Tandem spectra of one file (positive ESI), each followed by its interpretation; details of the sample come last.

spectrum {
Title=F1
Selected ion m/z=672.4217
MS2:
80.9458[5%]
86.0957[11%] [C5H12N+]
95.0878[6%]
146.9815[19%] [C2H5NaO4P+]
157.8547[9%]
184.0723[18%]
200.0166[7%] [C5H7NNaO6+]
281.1027[5%] [C14H17O6+]
353.7738[5%]
467.3751[11%] [C28H51O5+]
484.3530[6%] [C25H52NNaO4P+]
489.3521[47%] [C30H50O3P+]
490.3503[12%] [C27H49NNaO5+]
491.3588[5%]
613.3516[32%] [C30H55NaO9P+]
614.3622[14%]
669.4832[5%]
672.4224[100%] [C33H64NNaO9P+ precursor]
}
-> Probably PC 25:1;O, C33H64NO9P, as [M+Na]+. Retention time: 8.8 min.

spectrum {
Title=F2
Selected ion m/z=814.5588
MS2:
86.0978[6%]
105.1115[6%]
131.1098[6%]
137.0970[5%] [C9H13O+]
184.0747[100%] [C5H15NO4P+]
185.0763[9%]
221.1093[5%]
229.0790[11%]
234.9627[7%]
317.2032[5%]
503.1056[7%]
541.8050[7%]
558.3926[6%] [C30H57NO6P+]
778.5458[18%]
779.5361[11%]
796.5417[12%]
797.5530[9%]
814.5685[9%] [C44H81NO10P+ precursor]
}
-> Tentative composition C44H81NO10P+. Class: Glycerophospholipids. Retention time: 8.8 min.

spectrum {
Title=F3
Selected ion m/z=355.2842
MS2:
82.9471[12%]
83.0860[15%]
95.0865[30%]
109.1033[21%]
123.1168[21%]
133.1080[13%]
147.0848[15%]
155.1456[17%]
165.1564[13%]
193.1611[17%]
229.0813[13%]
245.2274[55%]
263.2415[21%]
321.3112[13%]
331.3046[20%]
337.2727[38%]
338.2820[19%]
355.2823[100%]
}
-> Losses from the precursor: H2O to 337.2727. Low-mass fragments fit 123.1168 C9H15+, 95.0865 C7H11+, 83.0860 C6H11+. Retention time: 8.8 min.

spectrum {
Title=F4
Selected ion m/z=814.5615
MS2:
184.0745[100%] [C5H15NO4P+]
185.0709[15%]
205.0514[13%]
224.9412[9%]
275.0452[10%]
425.2396[12%]
426.2657[9%] [C26H36NO4+]
478.3351[11%]
496.2655[10%] [C22H43NO9P+]
613.3314[9%]
614.3456[14%] [C31H53NO9P+]
672.4191[12%]
729.9588[10%]
729.9947[12%]
736.3251[9%]
778.5289[11%]
779.5423[40%]
796.5436[14%]
}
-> Probably PC 36:4;O2, C44H80NO10P, as [M+H]+. Retention time: 8.8 min.

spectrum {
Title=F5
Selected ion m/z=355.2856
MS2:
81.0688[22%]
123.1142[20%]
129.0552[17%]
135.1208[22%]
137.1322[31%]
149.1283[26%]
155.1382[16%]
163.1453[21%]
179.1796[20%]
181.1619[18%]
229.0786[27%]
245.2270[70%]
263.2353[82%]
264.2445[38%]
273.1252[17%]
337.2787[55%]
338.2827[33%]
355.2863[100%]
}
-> Ion formula C21H39O4+; adduct and structure open. Retention time: 8.8 min.

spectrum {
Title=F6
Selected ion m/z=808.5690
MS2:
86.0978[4%]
125.0021[3%]
184.0747[100%] [C5H15NO4P+]
185.0760[8%]
256.8594[3%]
344.7058[3%]
345.3523[3%]
478.3327[5%] [C24H49NO6P+]
790.5588[3%]
806.5558[3%]
808.5704[35%] [C42H83NO11P+ precursor]
}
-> Tentative composition C42H83NO11P+. Class: Glycerophospholipids. Retention time: 8.8 min.
Ranked candidates: CCCCCCCCCCCCCCCC(=O)OCC(COP(=O)([O-])OCC[N+](C)(C)C)OC(=O)CCCCCCCC1OOC(CCCCCCCC)O1 as [M+H]+ (43%); CCCCCCCCCCCCCCCC(=O)OCC(COP(=O)(O)OCC[N+](C)(C)C)OC(=O)CCCCCCCC1OOOC1CCCCCCCC as [M]+ (9%); none of these (48%)

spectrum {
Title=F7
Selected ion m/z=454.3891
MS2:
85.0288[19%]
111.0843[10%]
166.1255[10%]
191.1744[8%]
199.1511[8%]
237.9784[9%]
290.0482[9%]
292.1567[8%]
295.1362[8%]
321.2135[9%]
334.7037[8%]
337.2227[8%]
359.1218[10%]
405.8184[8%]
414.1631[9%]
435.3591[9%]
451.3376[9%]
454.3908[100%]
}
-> Tentative composition C27H52NO4+. A better scan would help confirm this. Retention time: 8.8 min.

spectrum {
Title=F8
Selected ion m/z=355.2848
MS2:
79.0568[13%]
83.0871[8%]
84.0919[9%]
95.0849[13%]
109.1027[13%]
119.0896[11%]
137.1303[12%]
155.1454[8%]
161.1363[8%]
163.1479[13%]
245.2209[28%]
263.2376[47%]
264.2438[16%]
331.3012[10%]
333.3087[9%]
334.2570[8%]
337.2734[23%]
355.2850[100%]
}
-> Probably MG 18:2, C21H38O4, as [M+H]+. Retention time: 8.8 min.

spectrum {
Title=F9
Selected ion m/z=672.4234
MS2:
113.1306[6%]
125.0362[9%]
146.9813[16%] [C2H5NaO4P+]
198.9649[8%] [C3H4O8P+]
230.9150[7%]
239.2339[7%]
308.7741[7%]
337.2481[6%]
363.2476[8%]
391.3295[7%]
451.3328[8%]
467.3771[11%]
489.3560[60%]
490.3649[14%]
533.3186[8%]
558.2830[8%] [C25H46NNaO9P+]
613.3603[20%]
672.4199[100%] [C33H64NNaO9P+ precursor]
}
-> A weak lead: PC 25:1;O, C33H64NO9P, [M+Na]+. Retention time: 8.8 min.

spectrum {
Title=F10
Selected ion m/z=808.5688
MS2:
124.9998[4%]
184.0739[100%] [C5H15NO4P+]
185.0779[14%]
790.5644[5%] [C42H81NO10P+]
808.5733[65%] [C42H83NO11P+ precursor]
}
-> Tentative composition C42H83NO11P+. Retention time: 8.9 min.
Ranked candidates for C42H82NO11P [M+H]+: CCCCCCCCCCCCCCCC(=O)OCC(COP(=O)([O-])OCC[N+](C)(C)C)OC(=O)CCCCCCCC1OOC(CCCCCCCC)O1 (19%); none of these (81%)

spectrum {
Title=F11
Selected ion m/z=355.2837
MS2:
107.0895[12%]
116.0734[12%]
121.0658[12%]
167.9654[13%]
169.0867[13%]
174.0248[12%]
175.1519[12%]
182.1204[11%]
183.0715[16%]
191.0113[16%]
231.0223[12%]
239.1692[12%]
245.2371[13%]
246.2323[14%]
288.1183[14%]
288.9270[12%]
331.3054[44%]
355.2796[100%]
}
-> Low-mass fragments fit 121.0658 C8H9O+. Retention time: 8.9 min.

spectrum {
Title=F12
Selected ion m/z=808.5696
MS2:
125.0005[4%] [C2H6O4P+]
184.0744[100%] [C5H15NO4P+]
185.0766[6%]
650.4353[4%]
790.5531[9%]
808.5707[52%] [C42H83NO11P+ precursor]
}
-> Ion C42H83NO11P+, likely [M+H]+ of C42H82NO11P; structure open. Class: Glycerophospholipids. Retention time: 8.9 min.
Ranked candidates: CCCCCCCCCCCCCCCC(=O)OCC(COP(=O)([O-])OCC[N+](C)(C)C)OC(=O)CCCCCCCC1OOC(CCCCCCCC)O1 as [M+H]+ (39%); CCCCCCCCCCCCCCCC(=O)OCC(COP(=O)(O)OCC[N+](C)(C)C)OC(=O)CCCCCCCC1OOOC1CCCCCCCC as [M]+ (8%); none of these (53%)

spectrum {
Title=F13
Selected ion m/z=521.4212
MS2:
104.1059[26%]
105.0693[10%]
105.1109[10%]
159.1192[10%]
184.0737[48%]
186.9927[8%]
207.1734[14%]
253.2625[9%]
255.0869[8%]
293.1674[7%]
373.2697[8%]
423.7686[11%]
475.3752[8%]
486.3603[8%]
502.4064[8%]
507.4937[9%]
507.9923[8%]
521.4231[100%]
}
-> Low-mass fragments fit 105.0693 C8H9+. Retention time: 8.9 min.

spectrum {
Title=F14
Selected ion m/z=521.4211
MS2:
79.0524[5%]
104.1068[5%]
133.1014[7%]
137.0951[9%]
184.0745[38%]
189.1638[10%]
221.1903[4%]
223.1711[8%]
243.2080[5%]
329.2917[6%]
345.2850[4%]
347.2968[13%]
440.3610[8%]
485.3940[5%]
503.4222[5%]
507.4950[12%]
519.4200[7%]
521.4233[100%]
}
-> Low-mass fragments fit 133.1014 C10H13+, 104.1068 C5H14NO+. Retention time: 8.9 min.

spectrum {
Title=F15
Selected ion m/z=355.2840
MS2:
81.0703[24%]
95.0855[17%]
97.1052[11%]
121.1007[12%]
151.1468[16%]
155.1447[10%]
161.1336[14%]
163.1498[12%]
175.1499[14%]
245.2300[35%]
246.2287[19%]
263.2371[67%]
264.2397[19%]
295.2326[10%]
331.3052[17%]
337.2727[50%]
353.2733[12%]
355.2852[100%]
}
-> Probably MG 18:2, C21H38O4, as [M+H]+. Retention time: 8.9 min.

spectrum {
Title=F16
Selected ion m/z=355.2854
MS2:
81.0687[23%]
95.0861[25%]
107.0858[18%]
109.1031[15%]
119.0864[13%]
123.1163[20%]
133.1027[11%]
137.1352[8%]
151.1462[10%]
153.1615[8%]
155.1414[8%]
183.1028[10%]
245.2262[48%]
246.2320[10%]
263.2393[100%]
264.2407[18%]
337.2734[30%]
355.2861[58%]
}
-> Ion formula C21H39O4+; adduct and structure open. A better scan would help confirm this. Retention time: 8.9 min.

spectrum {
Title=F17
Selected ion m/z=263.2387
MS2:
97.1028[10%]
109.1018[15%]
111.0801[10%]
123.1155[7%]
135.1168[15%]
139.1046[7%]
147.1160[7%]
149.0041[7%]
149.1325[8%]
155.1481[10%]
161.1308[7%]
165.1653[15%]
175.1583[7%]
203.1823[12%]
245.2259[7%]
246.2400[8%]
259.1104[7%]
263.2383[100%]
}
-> Tentative composition C18H31O+. Possibly formed in the source. Retention time: 8.9 min.

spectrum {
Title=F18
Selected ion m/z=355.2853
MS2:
81.0699[14%] [C6H9+]
95.0859[16%] [C7H11+]
97.1052[11%]
107.0867[12%] [C8H11+]
109.1015[16%] [C8H13+]
121.1005[12%] [C9H13+]
123.1169[16%] [C9H15+]
133.0996[22%]
151.1495[15%] [C11H19+]
155.1438[15%] [C10H19O+]
163.1457[13%]
245.2295[94%]
246.2315[24%]
263.2390[100%] [C18H31O+]
264.2422[36%]
337.2752[70%] [C21H37O3+]
338.2780[12%]
355.2841[33%] [C21H39O4+ precursor]
}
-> Probably MG 18:2, C21H38O4, as [M+H]+. A better scan would help confirm this. Retention time: 9.0 min.

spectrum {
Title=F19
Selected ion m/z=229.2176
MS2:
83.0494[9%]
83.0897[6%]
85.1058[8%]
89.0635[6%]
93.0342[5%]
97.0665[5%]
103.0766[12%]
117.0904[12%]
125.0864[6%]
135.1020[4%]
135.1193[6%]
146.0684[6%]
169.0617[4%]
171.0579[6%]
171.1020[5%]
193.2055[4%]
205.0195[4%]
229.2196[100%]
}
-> Not annotated. Retention time: 9.0 min.

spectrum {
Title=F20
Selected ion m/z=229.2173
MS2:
83.0476[6%]
83.0853[5%] [C6H11+]
85.1016[12%] [C6H13+]
89.0609[16%]
90.0640[2%]
97.0640[2%]
101.0642[2%]
103.0755[11%] [C5H11O2+]
111.1200[3%]
115.0767[3%] [C6H11O2+]
125.0974[2%] [C8H13O+]
131.1089[2%]
167.1441[2%] [C11H19O+]
185.1533[2%] [C11H21O2+]
187.1707[2%] [C11H23O2+]
188.0570[2%]
191.1769[3%]
229.2183[100%] [C14H29O2+ precursor]
}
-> Ion C14H29O2+, likely [M+H]+ of C14H28O2; structure open. Class: Fatty Acyls. A better scan would help confirm this. Retention time: 9.0 min.
Ranked candidates for C14H28O2 [M+H]+: Ethyl dodecanoate, CCCCCCCCCCCC(=O)OCC (7%); Myristic acid, CCCCCCCCCCCCCC(=O)O (7%); none of these (86%)

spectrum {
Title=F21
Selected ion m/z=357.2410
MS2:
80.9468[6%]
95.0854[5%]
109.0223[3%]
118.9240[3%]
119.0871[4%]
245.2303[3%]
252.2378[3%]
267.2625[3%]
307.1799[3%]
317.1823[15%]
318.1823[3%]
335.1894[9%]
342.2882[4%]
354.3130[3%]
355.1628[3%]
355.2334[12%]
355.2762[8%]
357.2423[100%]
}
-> Tentative composition C21H32F3O+. A better scan would help confirm this. Retention time: 9.1 min.

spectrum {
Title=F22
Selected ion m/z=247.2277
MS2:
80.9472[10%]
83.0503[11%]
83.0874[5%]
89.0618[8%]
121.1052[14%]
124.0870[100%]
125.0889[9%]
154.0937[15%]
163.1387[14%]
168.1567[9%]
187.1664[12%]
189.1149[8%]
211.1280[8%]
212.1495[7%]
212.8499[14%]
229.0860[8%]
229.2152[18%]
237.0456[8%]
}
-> Tentative composition C14H31O3+. Another ion of the same compound would help confirm this. Retention time: 9.1 min.

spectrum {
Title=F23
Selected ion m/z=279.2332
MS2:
81.0703[23%] [C6H9+]
83.0859[2%] [C6H11+]
95.0854[22%] [C7H11+]
97.1032[6%]
109.1021[22%] [C8H13+]
111.1173[3%] [C8H15+]
123.1175[20%] [C9H15+]
135.1179[2%] [C10H15+]
137.1330[10%] [C10H17+]
151.1498[3%]
173.1338[3%]
187.1448[4%]
195.1342[3%]
209.1550[3%] [C13H21O2+]
223.1703[4%] [C14H23O2+]
243.2138[5%]
261.2208[4%] [C18H29O+]
279.2334[100%] [C18H31O2+ precursor]
}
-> Probably FA 18:3, C18H30O2, as [M+H]+. Retention time: 9.1 min.

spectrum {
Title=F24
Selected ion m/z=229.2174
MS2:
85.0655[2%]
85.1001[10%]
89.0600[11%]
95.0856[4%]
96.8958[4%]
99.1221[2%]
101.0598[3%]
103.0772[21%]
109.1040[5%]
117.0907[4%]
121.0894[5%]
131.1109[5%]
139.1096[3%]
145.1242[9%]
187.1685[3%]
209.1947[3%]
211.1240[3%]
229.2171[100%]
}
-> Ion C14H29O2+, likely [M+H]+ of C14H28O2; structure open. Retention time: 9.1 min.

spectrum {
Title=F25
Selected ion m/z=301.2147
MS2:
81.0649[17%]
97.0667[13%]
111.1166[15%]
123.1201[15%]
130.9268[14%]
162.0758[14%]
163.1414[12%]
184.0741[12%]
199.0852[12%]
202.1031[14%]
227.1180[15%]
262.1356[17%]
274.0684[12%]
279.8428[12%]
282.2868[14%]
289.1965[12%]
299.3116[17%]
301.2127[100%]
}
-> Low-mass fragments fit 111.1166 C8H15+. Retention time: 9.1 min.

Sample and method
Organism or sample type: Homo sapiens
Mass spectrometer: maXis 4G
Preparation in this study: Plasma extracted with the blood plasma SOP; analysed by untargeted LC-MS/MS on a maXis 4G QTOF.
Clinical group: liver cirrhosis
Material: blood plasma
Project: Nobel twin study blood plasma
Repository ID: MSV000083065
